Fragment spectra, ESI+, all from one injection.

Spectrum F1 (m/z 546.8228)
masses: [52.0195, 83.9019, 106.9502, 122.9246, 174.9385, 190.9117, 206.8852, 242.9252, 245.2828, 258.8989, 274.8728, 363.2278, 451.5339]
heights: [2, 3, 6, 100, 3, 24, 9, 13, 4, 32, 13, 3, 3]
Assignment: Reads as inorganic or metal-containing ion. (p = 0.80). tR 107 s.

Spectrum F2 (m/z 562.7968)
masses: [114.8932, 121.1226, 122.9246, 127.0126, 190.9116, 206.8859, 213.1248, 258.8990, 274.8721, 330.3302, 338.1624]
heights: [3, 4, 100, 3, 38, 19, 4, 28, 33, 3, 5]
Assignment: Reads as inorganic or metal-containing ion. (p = 0.80). tR 107 s.

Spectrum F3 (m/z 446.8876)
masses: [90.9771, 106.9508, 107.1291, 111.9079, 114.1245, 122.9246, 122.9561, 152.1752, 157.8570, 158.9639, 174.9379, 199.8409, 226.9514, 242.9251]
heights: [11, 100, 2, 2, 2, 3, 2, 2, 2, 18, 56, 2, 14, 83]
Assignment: Reads as inorganic or metal-containing ion. (p = 0.80). tR 106 s.

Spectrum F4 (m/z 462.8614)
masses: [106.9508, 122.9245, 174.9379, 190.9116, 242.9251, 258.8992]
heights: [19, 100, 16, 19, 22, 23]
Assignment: Reads as inorganic or metal-containing ion. (p = 0.80). tR 106 s.

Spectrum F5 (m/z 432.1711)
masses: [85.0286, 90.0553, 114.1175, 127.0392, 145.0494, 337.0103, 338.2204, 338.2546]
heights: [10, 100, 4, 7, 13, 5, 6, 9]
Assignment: Formula candidates: C15H30NO13+ 0.61. Assuming C15H30NO13+: fragments: 145.0494 C6H9O4+, 127.0392 C6H7O3+, 85.0286 C4H5O2+. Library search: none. tR 111 s.

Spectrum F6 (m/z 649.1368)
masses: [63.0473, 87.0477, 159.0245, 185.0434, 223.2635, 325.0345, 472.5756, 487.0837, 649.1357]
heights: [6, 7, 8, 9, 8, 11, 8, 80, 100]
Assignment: [M+Na]+ of C27H30O17; probably Quercetin 3-O-sophoroside, O=c1c(OC2OC(CO)C(O)C(O)C2OC2OC(CO)C(O)C(O)C2O)c(-c2ccc(O)c(O)c2)oc2cc(O)cc(O)c12 or a near isomer. A better scan would help confirm this. (p = 0.79). tR 243 s.
Fragment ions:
- 649.1357 C27H30NaO17+ (precursor)
- 487.0837 C21H20NaO12+
- 325.0345 C17H9O7+

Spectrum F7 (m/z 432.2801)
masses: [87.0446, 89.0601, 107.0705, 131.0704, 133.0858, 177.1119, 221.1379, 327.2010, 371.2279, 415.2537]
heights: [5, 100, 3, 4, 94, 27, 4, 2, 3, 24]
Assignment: Likely Nonaethylene glycol, OCCOCCOCCOCCOCCOCCOCCOCCOCCO (C18H38O10, [M+NH4]+). Likely class: Organooxygen compounds. (p = 0.88). tR 233 s.
Fragment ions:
- 415.2537 C18H39O10+ loss of NH3
- 221.1379 C10H21O5+ (piece *CCOCCOCCOCCOCCO)
- 177.1119 C8H17O4+ (piece *CCOCCOCCOCCO)
- 133.0858 C6H13O3+ (piece *CCOCCOCCO)
- 89.0601 C4H9O2+ (piece *CCOCCO)
- 87.0446 C4H7O2+
Chance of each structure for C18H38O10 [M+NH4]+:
- 0.88 Nonaethylene glycol, OCCOCCOCCOCCOCCOCCOCCOCCOCCO
- 0.12 other

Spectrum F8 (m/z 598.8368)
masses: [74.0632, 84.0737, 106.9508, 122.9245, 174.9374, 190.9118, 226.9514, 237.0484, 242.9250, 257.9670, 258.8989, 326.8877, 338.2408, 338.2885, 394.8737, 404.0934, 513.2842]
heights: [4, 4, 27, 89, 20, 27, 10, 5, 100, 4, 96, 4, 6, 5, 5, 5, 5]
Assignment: Reads as inorganic or metal-containing ion. (p = 0.80). tR 106 s.

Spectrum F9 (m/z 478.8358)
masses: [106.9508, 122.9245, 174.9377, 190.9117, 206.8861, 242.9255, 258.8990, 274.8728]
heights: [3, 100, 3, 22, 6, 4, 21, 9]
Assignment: Reads as inorganic or metal-containing ion. (p = 0.80). tR 106 s.

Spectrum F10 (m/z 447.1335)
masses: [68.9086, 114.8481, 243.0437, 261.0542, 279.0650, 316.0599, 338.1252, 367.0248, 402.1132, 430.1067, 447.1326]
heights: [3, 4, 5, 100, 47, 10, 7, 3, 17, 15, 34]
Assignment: Mass differences fit NH3 to 430.1067, CH3NO to 402.1132. Formula candidates: C28H19N2O4+ 0.54; C20H23N4O6S+ 0.40. Assuming C28H19N2O4+: peaks explained: 430.1067 C28H16NO4+, 402.1132 C27H16NO3+, 316.0599 C19H10NO4+, 279.0650 C17H11O4+, 261.0542 C17H9O3+. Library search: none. tR 200 s.

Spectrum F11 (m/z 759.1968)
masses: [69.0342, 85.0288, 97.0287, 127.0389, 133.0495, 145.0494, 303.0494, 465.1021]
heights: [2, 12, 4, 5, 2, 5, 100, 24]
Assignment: Tentatively O=c1c(OC2OC(CO)C(O)C(O)C2OC2OCC(O)C(O)C2O)c(-c2ccc(O)c(O)c2)oc2cc(OC3OC(CO)C(O)C(O)C3O)cc(O)c12 or a related isomer (C32H38O21, [M+H]+). (p = 0.53). tR 237 s.
Fragment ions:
- 465.1021 C21H21O12+
- 303.0494 C15H11O7+
- 145.0494 C6H9O4+
- 127.0389 C6H7O3+
- 85.0288 C4H5O2+
Chance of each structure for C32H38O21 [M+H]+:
- 0.07 O=c1c(OC2OC(CO)C(O)C(O)C2OC2OCC(O)C(OC3OC(CO)C(O)C(O)C3O)C2O)c(-c2ccc(O)c(O)c2)oc2cc(O)cc(O)c12
- 0.04 O=c1c(OC2OC(CO)C(O)C(O)C2OC2OCC(O)C(O)C2O)c(-c2ccc(O)c(O)c2)oc2cc(OC3OC(CO)C(O)C(O)C3O)cc(O)c12
- 0.89 other

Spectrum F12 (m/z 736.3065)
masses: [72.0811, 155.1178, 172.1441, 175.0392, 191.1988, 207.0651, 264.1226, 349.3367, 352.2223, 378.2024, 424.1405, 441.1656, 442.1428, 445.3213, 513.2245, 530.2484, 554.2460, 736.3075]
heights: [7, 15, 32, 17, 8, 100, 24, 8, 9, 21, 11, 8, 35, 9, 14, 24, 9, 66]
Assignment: C38H46N3O12+; most likely C38H45N3O12 as [M+H]+. No structure assigned. (p = 0.73). tR 278 s.
Fragment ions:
- 736.3075 C38H46N3O12+ (precursor)
- 554.2460 C36H32N3O3+
- 530.2484 C27H36N3O8+
- 513.2245 C27H33N2O8+
- 445.3213 C30H41N2O+
- 442.1428 C27H22O6+•
- 441.1656 C23H25N2O7+
- 424.1405 C23H22NO7+
- 378.2024 C19H28N3O5+
- 352.2223 C18H30N3O4+
- 264.1226 C14H18NO4+
- 207.0651 C11H11O4+
- 175.0392 C10H7O3+
- 172.1441 C8H18N3O+
- 155.1178 C8H15N2O+
- 72.0811 C4H10N+
Chance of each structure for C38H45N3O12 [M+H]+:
- 0.29 N(1),N(5)-dihydroxyferuloyl-N(10)-sinapoyl spermidine, COc1cc(C=CC(=O)NCCCN(CCCCNC(=O)C=Cc2cc(OC)c(O)c(OC)c2)C(=O)C=Cc2cc(O)c(O)c(OC)c2)cc(O)c1O
- 0.14 COc1cc(C=CC(=O)NCCCCN(CCCNC(=O)C=Cc2cc(OC)c(O)c(OC)c2)C(=O)C=Cc2cc(O)c(O)c(OC)c2)cc(O)c1O
- 0.57 other

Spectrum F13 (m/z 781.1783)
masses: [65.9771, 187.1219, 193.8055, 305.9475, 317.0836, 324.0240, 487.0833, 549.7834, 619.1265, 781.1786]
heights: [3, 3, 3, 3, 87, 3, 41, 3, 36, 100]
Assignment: Tentatively O=c1c(OC2OC(CO)C(O)C(O)C2OC2OCC(O)C(O)C2O)c(-c2ccc(O)c(O)c2)oc2cc(OC3OC(CO)C(O)C(O)C3O)cc(O)c12 or a related isomer (C32H38O21, [M+Na]+). (p = 0.53). tR 237 s.
Fragment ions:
- 781.1786 C32H38NaO21+ (precursor)
- 619.1265 C26H28NaO16+
- 487.0833 C21H20NaO12+
- 317.0836 C11H18NaO9+

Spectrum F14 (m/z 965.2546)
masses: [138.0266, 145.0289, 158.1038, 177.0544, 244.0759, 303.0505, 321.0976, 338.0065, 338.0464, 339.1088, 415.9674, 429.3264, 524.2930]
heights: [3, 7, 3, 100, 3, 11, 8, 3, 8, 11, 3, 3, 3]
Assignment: Tentatively COc1cc(C=CC(=O)OC2C(OC3C(Oc4c(-c5ccc(O)c(O)c5)oc5cc(OC6OC(CO)C(O)C(O)C6O)cc(O)c5c4=O)OC(CO)C(O)C3O)OC(CO)C(O)C2O)ccc1O or a related isomer (C43H48O25, [M+H]+). Likely class: Flavonoids. (p = 0.52). tR 242 s.
Fragment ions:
- 339.1088 C16H19O8+
- 321.0976 C16H17O7+
- 303.0505 C15H11O7+
- 177.0544 C10H9O3+
- 145.0289 C9H5O2+
Chance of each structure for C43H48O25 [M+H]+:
- 0.13 COc1cc(C=CC(=O)OCC2OC(OC3C(OC4C(Oc5c(-c6ccc(O)c(O)c6)oc6cc(O)cc(O)c6c5=O)OC(CO)C(O)C4O)OC(CO)C(O)C3O)C(O)C(O)C2O)ccc1O
- 0.13 COc1cc(C=CC(=O)OCC2OC(OC3C(Oc4c(-c5ccc(O)c(O)c5)oc5cc(OC6OC(CO)C(O)C(O)C6O)cc(O)c5c4=O)OC(CO)C(O)C3O)C(O)C(O)C2O)ccc1O (in silico)
- 0.05 COc1cc(C=CC(=O)OC2C(OC3C(Oc4c(-c5ccc(O)c(O)c5)oc5cc(OC6OC(CO)C(O)C(O)C6O)cc(O)c5c4=O)OC(CO)C(O)C3O)OC(CO)C(O)C2O)ccc1O
- 0.03 COc1cc(C=CC(=O)OCC2OC(OC3C(Oc4c(-c5ccc(O)c(O)c5)oc5cc(O)cc(O)c5c4=O)OC(CO)C(O)C3O)C(O)C(OC3OC(CO)C(O)C(O)C3O)C2O)ccc1O (in silico)
- 0.66 other

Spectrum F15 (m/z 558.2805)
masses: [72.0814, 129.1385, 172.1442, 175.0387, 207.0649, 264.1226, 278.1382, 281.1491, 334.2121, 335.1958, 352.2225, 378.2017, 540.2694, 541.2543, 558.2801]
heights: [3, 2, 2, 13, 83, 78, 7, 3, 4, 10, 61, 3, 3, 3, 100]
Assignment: [M+H]+ of C29H39N3O8; best candidate, uncertain: N(1),N(8)-bis(sinapoyl)-spermidine, COc1cc(C=CC(=O)NCCCCNCCCNC(=O)C=Cc2cc(OC)c(O)c(OC)c2)cc(OC)c1O. (p = 0.55). tR 260 s.
Fragment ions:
- 558.2801 C29H40N3O8+ (precursor)
- 352.2225 C18H30N3O4+
- 335.1958 C18H27N2O4+
- 334.2121 C18H28N3O3+
- 281.1491 C14H21N2O4+
- 278.1382 C15H20NO4+
- 264.1226 C14H18NO4+
- 207.0649 C11H11O4+
- 175.0387 C10H7O3+
Chance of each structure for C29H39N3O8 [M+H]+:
- 0.55 N(1),N(8)-bis(sinapoyl)-spermidine, COc1cc(C=CC(=O)NCCCCNCCCNC(=O)C=Cc2cc(OC)c(O)c(OC)c2)cc(OC)c1O
- 0.11 COc1cc(C=CC(=O)NCCCCN(CCCN)C(=O)C=Cc2cc(OC)c(O)c(OC)c2)cc(OC)c1O
- 0.09 COc1cc(C=CC(=O)NCCCN(CCCCN)C(=O)C=Cc2cc(OC)c(O)c(OC)c2)cc(OC)c1O
- 0.25 other

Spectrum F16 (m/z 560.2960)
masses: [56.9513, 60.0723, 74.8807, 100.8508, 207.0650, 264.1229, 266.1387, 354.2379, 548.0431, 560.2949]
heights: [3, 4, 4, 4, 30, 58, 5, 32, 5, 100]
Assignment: Best ion formula, uncertain: C29H42N3O8+. (p = 0.65). tR 255 s.
Fragment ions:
- 560.2949 C29H42N3O8+ (precursor)
- 354.2379 C18H32N3O4+
- 266.1387 C14H20NO4+
- 264.1229 C14H18NO4+
- 207.0650 C11H11O4+

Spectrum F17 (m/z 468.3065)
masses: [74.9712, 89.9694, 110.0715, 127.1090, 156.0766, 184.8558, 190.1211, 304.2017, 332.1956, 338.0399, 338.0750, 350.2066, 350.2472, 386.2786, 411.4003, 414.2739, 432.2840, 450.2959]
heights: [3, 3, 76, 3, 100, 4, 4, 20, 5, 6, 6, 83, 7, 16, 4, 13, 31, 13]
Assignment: C24H42N3O6+; most likely C24H41N3O6 as [M+H]+. No structure assigned. (p = 0.81). tR 285 s.
Fragment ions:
- 450.2959 C24H40N3O5+ loss of H2O
- 432.2840 C24H38N3O4+ loss of 2 H2O
- 414.2739 C24H36N3O3+ loss of 3 H2O
- 350.2066 C18H28N3O4+
- 304.2017 C17H26N3O2+
- 156.0766 C6H10N3O2+
- 110.0715 C5H8N3+

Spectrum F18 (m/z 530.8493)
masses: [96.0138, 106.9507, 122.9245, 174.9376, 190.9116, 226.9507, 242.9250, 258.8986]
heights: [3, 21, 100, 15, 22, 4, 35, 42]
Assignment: Reads as inorganic or metal-containing ion. (p = 0.80). tR 106 s.

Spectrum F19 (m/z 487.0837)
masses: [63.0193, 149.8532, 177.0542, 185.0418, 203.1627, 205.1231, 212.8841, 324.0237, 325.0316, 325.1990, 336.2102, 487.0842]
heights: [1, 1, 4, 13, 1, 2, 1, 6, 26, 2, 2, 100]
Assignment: Tentatively Hyperoside, O=c1c(OC2OC(CO)C(O)C(O)C2O)c(-c2ccc(O)c(O)c2)oc2cc(O)cc(O)c12 or a related isomer (C21H20O12, [M+Na]+). Likely class: Flavonoids. (p = 0.63). tR 275 s.
Fragment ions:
- 487.0842 C21H20NaO12+ (precursor)
- 325.0316 C15H10NaO7+
- 324.0237 C15H9NaO7+•
- 205.1231 C13H17O2+
- 185.0418 C6H10NaO5+
- 177.0542 C10H9O3+
Chance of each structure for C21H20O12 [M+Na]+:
- 0.63 Hyperoside, O=c1c(OC2OC(CO)C(O)C(O)C2O)c(-c2ccc(O)c(O)c2)oc2cc(O)cc(O)c12
- 0.08 Isoquercitroside, O=c1c(OC2OC(C(O)CO)C(O)C2O)c(-c2ccc(O)c(O)c2)oc2cc(O)cc(O)c12
- 0.29 other

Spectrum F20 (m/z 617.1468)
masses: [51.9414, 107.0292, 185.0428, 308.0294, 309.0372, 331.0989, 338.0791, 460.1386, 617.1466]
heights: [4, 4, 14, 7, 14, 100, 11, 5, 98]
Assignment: [M+Na]+ of C27H30O15; probably kaempferol-3-O-rutinoside, CC1OC(OCC2OC(Oc3c(-c4ccc(O)cc4)oc4cc(O)cc(O)c4c3=O)C(O)C(O)C2O)C(O)C(O)C1O or a near isomer. (p = 0.81). tR 268 s.
Fragment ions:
- 617.1466 C27H30NaO15+ (precursor)
- 338.0791 C19H14O6+•
- 331.0989 C12H20NaO9+
- 309.0372 C15H10NaO6+
- 185.0428 C6H10NaO5+
Chance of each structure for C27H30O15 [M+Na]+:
- 0.81 kaempferol-3-O-rutinoside, CC1OC(OCC2OC(Oc3c(-c4ccc(O)cc4)oc4cc(O)cc(O)c4c3=O)C(O)C(O)C2O)C(O)C(O)C1O
- 0.19 other

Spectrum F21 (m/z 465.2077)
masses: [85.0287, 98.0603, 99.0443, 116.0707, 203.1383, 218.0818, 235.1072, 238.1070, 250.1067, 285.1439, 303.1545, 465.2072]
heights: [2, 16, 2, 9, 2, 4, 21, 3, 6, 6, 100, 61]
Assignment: Tentatively COC1=C(NC(CCC(N)=O)COC2OC(CO)C(O)C(O)C2O)CC(O)(CO)CC1=O or a related isomer (C19H32N2O11, [M+H]+). (p = 0.51). tR 111 s.
Fragment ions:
- 465.2072 C19H33N2O11+ (precursor)
- 303.1545 C13H23N2O6+
- 285.1439 C13H21N2O5+
- 250.1067 C13H16NO4+
- 235.1072 C12H15N2O3+
- 116.0707 C5H10NO2+
- 98.0603 C5H8NO+
Chance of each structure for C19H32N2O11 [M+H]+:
- 0.38 COC1=C(NC(CCC(N)=O)COC2OC(CO)C(O)C(O)C2O)CC(O)(CO)CC1=O
- 0.18 COC1=C(NC(CCC(N)=O)COC2C(CO)OC(O)C(O)C2O)CC(O)(CO)CC1=O
- 0.03 COC1=C(NC(CO)CCC(N)=O)CC(CO)(OC2C(CO)OC(O)C(O)C2O)CC1=O
- 0.41 other

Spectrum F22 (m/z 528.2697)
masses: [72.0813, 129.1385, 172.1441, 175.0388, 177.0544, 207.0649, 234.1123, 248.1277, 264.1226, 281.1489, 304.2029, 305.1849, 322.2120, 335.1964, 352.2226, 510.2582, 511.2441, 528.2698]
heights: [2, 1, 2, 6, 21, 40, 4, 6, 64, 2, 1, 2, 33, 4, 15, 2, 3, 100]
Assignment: Tentatively COc1cc(C=CC(=O)N(CCCCN)CCCNC(=O)C=Cc2cc(OC)c(O)c(OC)c2)ccc1O or a related isomer (C28H37N3O7, [M+H]+). (p = 0.53). tR 262 s.
Fragment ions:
- 528.2698 C28H38N3O7+ (precursor)
- 511.2441 C28H35N2O7+ loss of NH3
- 352.2226 C18H30N3O4+
- 335.1964 C18H27N2O4+
- 322.2120 C17H28N3O3+
- 264.1226 C14H18NO4+
- 248.1277 C14H18NO3+
- 234.1123 C13H16NO3+
- 207.0649 C11H11O4+
- 177.0544 C10H9O3+
- 175.0388 C10H7O3+
Chance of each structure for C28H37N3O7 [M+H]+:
- 0.24 COc1cc(C=CC(=O)N(CCCCN)CCCNC(=O)C=Cc2cc(OC)c(O)c(OC)c2)ccc1O
- 0.14 COc1cc(C=CC(=O)NCCCCNCCCNC(=O)C=Cc2cc(OC)c(O)c(OC)c2)ccc1O
- 0.09 COc1cc(C=CC(=O)NCCCCN(CCCN)C(=O)C=Cc2cc(OC)c(O)c(OC)c2)ccc1O
- 0.06 COc1cc(C=CC(=O)NCCCNCCCCNC(=O)C=Cc2cc(OC)c(O)c(OC)c2)ccc1O
- 0.06 COc1cc(C=CC(=O)NCCCN(CCCCN)C(=O)C=Cc2cc(OC)c(O)c(OC)c2)ccc1O
- 0.41 other

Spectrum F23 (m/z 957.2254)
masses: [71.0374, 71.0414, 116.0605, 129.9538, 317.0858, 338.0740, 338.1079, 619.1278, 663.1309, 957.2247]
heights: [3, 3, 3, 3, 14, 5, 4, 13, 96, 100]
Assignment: C42H46NaO24+; most likely C42H46O24 as [M+Na]+. No structure assigned. (p = 0.72). tR 274 s.
Fragment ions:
- 957.2247 C42H46NaO24+ (precursor)
- 663.1309 C31H28NaO15+

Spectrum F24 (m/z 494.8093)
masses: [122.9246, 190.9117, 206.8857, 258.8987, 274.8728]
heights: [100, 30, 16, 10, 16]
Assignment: Reads as inorganic or metal-containing ion. (p = 0.80). tR 106 s.

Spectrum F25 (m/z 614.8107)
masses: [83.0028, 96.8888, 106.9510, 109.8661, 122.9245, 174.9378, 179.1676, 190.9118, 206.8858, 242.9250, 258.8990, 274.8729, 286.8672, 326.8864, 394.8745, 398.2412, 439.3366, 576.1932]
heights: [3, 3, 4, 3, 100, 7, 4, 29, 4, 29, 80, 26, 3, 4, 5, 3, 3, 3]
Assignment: Reads as inorganic or metal-containing ion. (p = 0.80). tR 106 s.

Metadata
Source: Tradescantia pallida
Instrument: Orbitrap Fusion
Setting: botanical garden, adult live plants
Material: flower
Title: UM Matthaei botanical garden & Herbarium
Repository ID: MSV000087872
